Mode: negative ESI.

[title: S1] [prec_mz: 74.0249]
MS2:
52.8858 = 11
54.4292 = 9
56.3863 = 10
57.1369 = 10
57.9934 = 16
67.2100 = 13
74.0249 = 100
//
Ion formula probably C2H4NO2-. Possibly formed in the source. tR 1324 s. Collision energy 40.

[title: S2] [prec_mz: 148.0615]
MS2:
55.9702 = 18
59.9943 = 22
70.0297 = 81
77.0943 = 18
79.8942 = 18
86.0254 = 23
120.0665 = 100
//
Ion formula C5H10NO4-; adduct and structure open. A better scan would help confirm this. tR 1367 s. Collision energy 40.
Peak formulas, by exact mass: 120.0665 = C4H10NO3- (CO lost); 86.0254 = C3H4NO2- (C2H6O2 lost); 70.0297 = C3H4NO- (C2H6O3 lost)

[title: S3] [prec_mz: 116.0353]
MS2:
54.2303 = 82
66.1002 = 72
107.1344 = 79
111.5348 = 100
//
Ion formula C4H6NO3-; adduct and structure open. A better scan would help confirm this. The spectrum may be mixed. tR 1372 s. Collision energy 40.

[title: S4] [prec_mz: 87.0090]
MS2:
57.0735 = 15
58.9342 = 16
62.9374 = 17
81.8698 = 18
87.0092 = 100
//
Reads as inorganic or metal-containing ion. tR 1396 s. Collision energy 40.

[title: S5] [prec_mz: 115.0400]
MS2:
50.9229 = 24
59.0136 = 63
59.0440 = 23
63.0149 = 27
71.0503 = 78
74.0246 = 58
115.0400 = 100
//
Ion formula C5H7O3-; adduct and structure open. A better scan would help confirm this. tR 1399 s. Collision energy 40.
Peak formulas, by exact mass: 115.0400 = C5H7O3- precursor; 71.0503 = C4H7O- (CO2 lost); 59.0136 = C2H3O2- (C3H4O lost)

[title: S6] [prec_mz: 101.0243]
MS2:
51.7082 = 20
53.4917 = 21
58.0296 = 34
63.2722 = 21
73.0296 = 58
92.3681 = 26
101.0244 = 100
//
Ion formula C4H5O3-; adduct and structure open. A better scan would help confirm this. tR 1405 s. Collision energy 40.

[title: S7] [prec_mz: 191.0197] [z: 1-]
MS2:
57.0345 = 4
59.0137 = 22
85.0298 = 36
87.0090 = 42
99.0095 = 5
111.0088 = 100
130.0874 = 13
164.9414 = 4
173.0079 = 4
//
[M-H]- of C6H8O7, probably Citric acid, O=C(O)CC(O)(CC(=O)O)C(=O)O. tR 1436 s. Collision energy 40.
Peak formulas, by exact mass: 111.0088 = C5H3O3- (CH4O4 lost); 99.0095 = C4H3O3- (C2H4O4 lost); 87.0090 = C3H3O3-; 85.0298 = C4H5O2-; 59.0137 = C2H3O2- acetate or sugar cross-ring ion
Ranked candidates for C6H8O7 [M-H]-: 0.80 Citric acid, O=C(O)CC(O)(CC(=O)O)C(=O)O; 0.20 not listed

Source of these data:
Organism or sample type: Mus musculus
MS platform: Thermo Q Exactive Orbitrap
Preparation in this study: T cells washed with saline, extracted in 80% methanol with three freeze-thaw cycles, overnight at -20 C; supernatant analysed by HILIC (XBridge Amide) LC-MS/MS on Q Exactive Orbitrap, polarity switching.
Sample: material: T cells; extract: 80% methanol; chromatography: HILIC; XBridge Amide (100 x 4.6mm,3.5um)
